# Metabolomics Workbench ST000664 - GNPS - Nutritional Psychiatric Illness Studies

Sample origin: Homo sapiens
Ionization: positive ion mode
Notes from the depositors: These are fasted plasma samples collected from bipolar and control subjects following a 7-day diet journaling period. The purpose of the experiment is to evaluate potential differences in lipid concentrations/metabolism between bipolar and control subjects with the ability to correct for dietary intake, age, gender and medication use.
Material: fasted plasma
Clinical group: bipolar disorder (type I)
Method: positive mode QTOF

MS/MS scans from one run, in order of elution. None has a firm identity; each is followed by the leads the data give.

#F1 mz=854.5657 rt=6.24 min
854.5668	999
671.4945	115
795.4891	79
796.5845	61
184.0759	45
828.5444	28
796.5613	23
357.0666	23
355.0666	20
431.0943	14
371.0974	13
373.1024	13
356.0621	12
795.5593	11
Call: C48H82NNaO8P+; most likely C48H82NO8P as [M+Na]+. No structure assigned. Likely class: Glycerophospholipids. (p = 0.76).
Assigned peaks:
m/z 184.0759 C12H10NO+
m/z 854.5668 C48H82NNaO8P+ (precursor)

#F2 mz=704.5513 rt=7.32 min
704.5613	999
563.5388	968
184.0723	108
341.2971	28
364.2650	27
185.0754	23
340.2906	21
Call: Ion formula probably C39H77NO7P+. What was isolated is the M+2 isotope of that ion. (p = 0.52)

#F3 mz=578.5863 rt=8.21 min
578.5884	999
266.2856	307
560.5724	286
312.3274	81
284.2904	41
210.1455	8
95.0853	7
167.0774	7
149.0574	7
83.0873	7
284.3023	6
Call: Ion formula probably C38H76NO2+. This spectrum alone may not be enough to confirm it. (p = 0.64).
Assigned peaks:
m/z 266.2856 C18H36N+
m/z 312.3274 C20H42NO+
m/z 578.5884 C38H76NO2+ (precursor)
Candidates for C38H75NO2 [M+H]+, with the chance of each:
N-[(E,2S,3R)-3-hydroxyoctadec-4-en-2-yl]icosanamide, CCCCCCCCCCCCCC=CC(O)C(C)NC(=O)CCCCCCCCCCCCCCCCCCC: 0.21
N-[(E,2R)-1-hydroxyoctadec-4-en-2-yl]icosanamide, CCCCCCCCCCCCCC=CCC(CO)NC(=O)CCCCCCCCCCCCCCCCCCC: 0.03
none of these: 0.76
